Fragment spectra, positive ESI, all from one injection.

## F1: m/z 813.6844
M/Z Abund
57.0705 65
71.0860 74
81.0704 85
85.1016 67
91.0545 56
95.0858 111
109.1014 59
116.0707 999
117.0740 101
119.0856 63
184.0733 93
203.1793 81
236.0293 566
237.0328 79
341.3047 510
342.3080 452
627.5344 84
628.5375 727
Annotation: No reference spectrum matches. No formula scored well. Low-mass fragments fit 119.0856 C9H11+, 116.0707 C5H10NO2+, 109.1014 C8H13+, 95.0858 C7H11+, 91.0545 C7H7+, 85.1016 C6H13+, 81.0704 C6H9+, 71.0860 C5H11+. RT = 799 s

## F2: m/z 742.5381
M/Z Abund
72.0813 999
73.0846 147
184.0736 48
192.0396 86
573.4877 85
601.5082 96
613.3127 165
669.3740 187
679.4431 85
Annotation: Tentatively CCCCCCCCC=CCC=CCC=CCCCC(=O)OC(COC(=O)CCCCCCCCCCCCC)COP(=O)(O)OCCN(C)C or a related isomer (C41H76NO8P, [M+H]+). Class: Glycerophospholipids. (p = 0.52). RT = 793 s.
Fragment ions: 72.0813 C4H10N+ | 184.0736 C5H15NO4P+ | 573.4877 C37H65O4+ loss of C4H12NO4P
Chance of each structure for C41H76NO8P [M+H]+: CCCCCCCCC=CCC=CCC=CCCCC(=O)OC(COC(=O)CCCCCCCCCCCCC)COP(=O)(O)OCCN(C)C: 0.04 | CCCCC=CCCCCCCCC(=O)OC(COC(=O)CCCCCCCCCC=CCC=CCCCCC)COP(=O)(O)OCCN(C)C: 0.04 | CCCCCC=CCC=CCCCCCCCC(=O)OC(COC(=O)CCCCCCCC=CCCCCCC)COP(=O)(O)OCCN(C)C: 0.03 | something else: 0.89

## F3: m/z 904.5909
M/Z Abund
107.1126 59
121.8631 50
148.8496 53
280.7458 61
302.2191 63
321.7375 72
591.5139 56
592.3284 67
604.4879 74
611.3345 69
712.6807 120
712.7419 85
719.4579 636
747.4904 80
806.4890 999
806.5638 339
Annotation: Best ion formula, uncertain: C47H87NO13P+. RT = 800 s

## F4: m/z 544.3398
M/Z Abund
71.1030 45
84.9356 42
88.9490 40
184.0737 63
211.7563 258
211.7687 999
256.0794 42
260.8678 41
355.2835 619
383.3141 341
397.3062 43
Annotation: Best ion formula, uncertain: C28H51NO7P+. Some main peaks are unassigned, so the spectrum may be mixed. RT = 797 s

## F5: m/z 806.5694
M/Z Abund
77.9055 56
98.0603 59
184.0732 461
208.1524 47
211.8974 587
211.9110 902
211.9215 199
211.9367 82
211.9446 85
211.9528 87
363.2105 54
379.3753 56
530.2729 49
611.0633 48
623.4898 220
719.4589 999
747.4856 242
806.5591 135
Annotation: Best ion formula, uncertain: C46H81NO8P+. RT = 793 s

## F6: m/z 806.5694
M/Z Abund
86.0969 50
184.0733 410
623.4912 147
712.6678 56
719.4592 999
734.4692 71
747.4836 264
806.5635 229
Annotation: Best ion formula, uncertain: C46H81NO8P+. RT = 789 s

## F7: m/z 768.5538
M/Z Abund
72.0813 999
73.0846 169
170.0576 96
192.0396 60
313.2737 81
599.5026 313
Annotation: Tentatively CCCCCC=CCC=CCC=CCC=CCCCC(=O)OC(COC(=O)CCCCCCCCCCCCCCC)COP(=O)(O)OCCN(C)C or a related isomer (C43H78NO8P, [M+H]+). (p = 0.53). RT = 793 s.
Fragment ions: 72.0813 C4H10N+ | 170.0576 C4H13NO4P+ | 313.2737 C19H37O3+ | 599.5026 C39H67O4+ loss of C4H12NO4P
Chance of each structure for C43H78NO8P [M+H]+: CCCCCC=CCC=CCC=CCC=CCCCC(=O)OC(COC(=O)CCCCCCCCCCCCCCC)COP(=O)(O)OCCN(C)C: 0.21 | CCCCCC=CCC=CCC=CCC=CCCCC(=O)OCC(COP(=O)(O)OCCN(C)C)OC(=O)CCCCCCCCCCCCCCC: 0.19 | CCCCCC=CCC=CCCCCCCCC(=O)OCC(COP(=O)(O)OCCN(C)C)OC(=O)CCCCCCCC=CCC=CCCCCC: 0.11 | something else: 0.49

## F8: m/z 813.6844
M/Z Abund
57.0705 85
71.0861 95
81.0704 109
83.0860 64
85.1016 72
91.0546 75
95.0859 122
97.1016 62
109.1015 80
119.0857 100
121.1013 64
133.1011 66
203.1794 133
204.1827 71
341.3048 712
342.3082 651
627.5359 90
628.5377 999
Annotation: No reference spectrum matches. No formula scored well. Low-mass fragments fit 133.1011 C10H13+, 121.1013 C9H13+, 119.0857 C9H11+, 109.1015 C8H13+, 97.1016 C7H13+, 95.0859 C7H11+, 91.0546 C7H7+, 85.1016 C6H13+, 83.0860 C6H11+, 81.0704 C6H9+. RT = 791 s

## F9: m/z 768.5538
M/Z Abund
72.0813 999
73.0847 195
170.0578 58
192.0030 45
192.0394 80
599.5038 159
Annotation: Tentatively CCCCCC=CCC=CCC=CCC=CCCCC(=O)OC(COC(=O)CCCCCCCCCCCCCCC)COP(=O)(O)OCCN(C)C or a related isomer (C43H78NO8P, [M+H]+). Class: Glycerophospholipids. (p = 0.53). RT = 797 s.
Fragment ions: 72.0813 C4H10N+ | 170.0578 C4H13NO4P+ | 599.5038 C39H67O4+ loss of C4H12NO4P
Chance of each structure for C43H78NO8P [M+H]+: CCCCCC=CCC=CCC=CCC=CCCCC(=O)OC(COC(=O)CCCCCCCCCCCCCCC)COP(=O)(O)OCCN(C)C: 0.21 | CCCCCC=CCC=CCC=CCC=CCCCC(=O)OCC(COP(=O)(O)OCCN(C)C)OC(=O)CCCCCCCCCCCCCCC: 0.19 | CCCCCC=CCC=CCCCCCCCC(=O)OCC(COP(=O)(O)OCCN(C)C)OC(=O)CCCCCCCC=CCC=CCCCCC: 0.11 | something else: 0.49

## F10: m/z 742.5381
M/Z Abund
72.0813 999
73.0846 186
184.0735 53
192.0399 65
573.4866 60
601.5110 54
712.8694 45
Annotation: Best ion formula, uncertain: C41H77NO8P+. Class: Glycerophospholipids. (p = 0.71). RT = 789 s.
Fragment ions: 72.0813 C4H10N+ | 184.0735 C5H15NO4P+ | 573.4866 C37H65O4+ loss of C4H12NO4P

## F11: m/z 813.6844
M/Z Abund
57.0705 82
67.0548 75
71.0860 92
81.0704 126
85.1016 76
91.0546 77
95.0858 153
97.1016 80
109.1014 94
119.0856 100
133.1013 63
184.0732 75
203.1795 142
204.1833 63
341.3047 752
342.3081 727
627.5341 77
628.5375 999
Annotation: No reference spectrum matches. No formula scored well. Low-mass fragments fit 133.1013 C10H13+, 119.0856 C9H11+, 109.1014 C8H13+, 97.1016 C7H13+, 95.0858 C7H11+, 91.0546 C7H7+, 85.1016 C6H13+, 81.0704 C6H9+, 71.0860 C5H11+, 67.0548 C5H7+. RT = 795 s

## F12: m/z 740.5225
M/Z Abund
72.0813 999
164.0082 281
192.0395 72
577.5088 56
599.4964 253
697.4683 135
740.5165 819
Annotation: A weak lead: PE 34:1, C39H76NO8P, [M+Na]+. (p = 0.64). RT = 794 s.
Fragment ions: 72.0813 C4H10N+ | 164.0082 C2H8NNaO4P+ | 192.0395 C4H12NNaO4P+ | 740.5165 C39H76NNaO8P+ precursor

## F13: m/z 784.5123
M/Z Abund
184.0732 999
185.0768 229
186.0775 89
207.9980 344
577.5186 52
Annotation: A weak lead: PS 36:4, C42H74NO10P, [M+H]+. (p = 0.59). RT = 790 s.
Fragment ions: 184.0732 C5H15NO4P+ | 577.5186 C37H69O4+

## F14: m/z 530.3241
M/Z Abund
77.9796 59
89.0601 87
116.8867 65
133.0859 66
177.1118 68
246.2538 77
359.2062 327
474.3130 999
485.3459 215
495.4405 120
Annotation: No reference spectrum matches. No formula scored well. Low-mass fragments fit 133.0859 C6H13O3+, 89.0601 C4H9O2+. RT = 793 s

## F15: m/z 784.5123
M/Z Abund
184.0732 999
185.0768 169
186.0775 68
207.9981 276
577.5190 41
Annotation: A weak lead: PS 36:4, C42H74NO10P, [M+H]+. (p = 0.59). RT = 794 s.
Fragment ions: 184.0732 C5H15NO4P+ | 577.5190 C37H69O4+

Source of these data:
Organism or sample type: Saccharomyces cerevisiae
Acquired on: Q Exactive
This injection: method: LC-MS PRM, Q Exactive HF, C18 reverse phase; material: yeast lipid extract spiked with target lipid standards
Title: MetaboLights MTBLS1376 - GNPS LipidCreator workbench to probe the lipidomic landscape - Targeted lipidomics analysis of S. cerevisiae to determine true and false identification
Keywords: GNPS Metabolomics MetaboLights
Repository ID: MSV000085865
